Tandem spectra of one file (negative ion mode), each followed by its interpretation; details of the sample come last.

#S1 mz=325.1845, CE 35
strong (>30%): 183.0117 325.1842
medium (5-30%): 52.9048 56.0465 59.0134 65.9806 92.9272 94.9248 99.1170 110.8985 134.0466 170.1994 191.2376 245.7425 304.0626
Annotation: Best ion formula, uncertain: C18H29O3S-. This scan alone may not settle the call. RT 22.6 min.

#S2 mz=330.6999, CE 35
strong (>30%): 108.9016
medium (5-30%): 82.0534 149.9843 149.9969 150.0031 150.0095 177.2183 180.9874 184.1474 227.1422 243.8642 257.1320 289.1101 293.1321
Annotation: Reads as inorganic or metal-containing ion. RT 22.6 min.

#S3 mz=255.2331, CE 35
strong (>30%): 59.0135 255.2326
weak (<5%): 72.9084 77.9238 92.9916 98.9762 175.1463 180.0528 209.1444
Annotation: C16H31O2-; most likely C16H32O2 as [M-H]-. No structure assigned. RT 22.6 min.
Ranked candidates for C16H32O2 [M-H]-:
Tetradecyl acetate, CCCCCCCCCCCCCCOC(C)=O: 10%
tetradecan-2-yl acetate, CCCCCCCCCCCCC(C)OC(C)=O: 4%
tetradecan-6-yl acetate, CCCCCCCCC(CCCCC)OC(C)=O: 3%
not listed: 83%
Annotated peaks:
255.2326 precursor
59.0135 C2H3O2-

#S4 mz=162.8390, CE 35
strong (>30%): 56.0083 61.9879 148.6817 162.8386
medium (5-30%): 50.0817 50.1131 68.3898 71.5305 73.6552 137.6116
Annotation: Reads as inorganic or metal-containing ion. This scan alone may not settle the call. RT 22.6 min.

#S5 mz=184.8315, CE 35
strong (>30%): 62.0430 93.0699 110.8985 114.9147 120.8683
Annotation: Reads as inorganic or metal-containing ion. RT 22.6 min.

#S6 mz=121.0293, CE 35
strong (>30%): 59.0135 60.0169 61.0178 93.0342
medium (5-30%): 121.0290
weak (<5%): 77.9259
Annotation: C7H5O2-; most likely C7H6O2 as [M-H]-. No structure assigned. RT 22.6 min.

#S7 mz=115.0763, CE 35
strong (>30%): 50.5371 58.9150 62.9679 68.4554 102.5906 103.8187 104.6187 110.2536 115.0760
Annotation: Best ion formula, uncertain: C6H11O2-. This scan alone may not settle the call. Some main peaks are unassigned, so the spectrum may be mixed. RT 22.6 min.

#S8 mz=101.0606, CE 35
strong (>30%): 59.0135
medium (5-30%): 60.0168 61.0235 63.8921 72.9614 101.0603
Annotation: C5H9O2-; most likely C5H10O2 as [M-H]-. No structure assigned. RT 22.6 min.
Ranked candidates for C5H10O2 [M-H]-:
Propyl acetate, CCCOC(C)=O: 9%
Isopropyl acetate, CC(=O)OC(C)C: 8%
Methyl butyrate, CCCC(=O)OC: 5%
Tetrahydrofurfuryl alcohol, OCC1CCCO1: 4%
not listed: 74%
Annotated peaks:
101.0603 precursor
59.0135 C2H3O2- loss of C3H6

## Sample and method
Species: Vibrio cholerae
Acquired on: Thermo Fusion Orbitrap
Sample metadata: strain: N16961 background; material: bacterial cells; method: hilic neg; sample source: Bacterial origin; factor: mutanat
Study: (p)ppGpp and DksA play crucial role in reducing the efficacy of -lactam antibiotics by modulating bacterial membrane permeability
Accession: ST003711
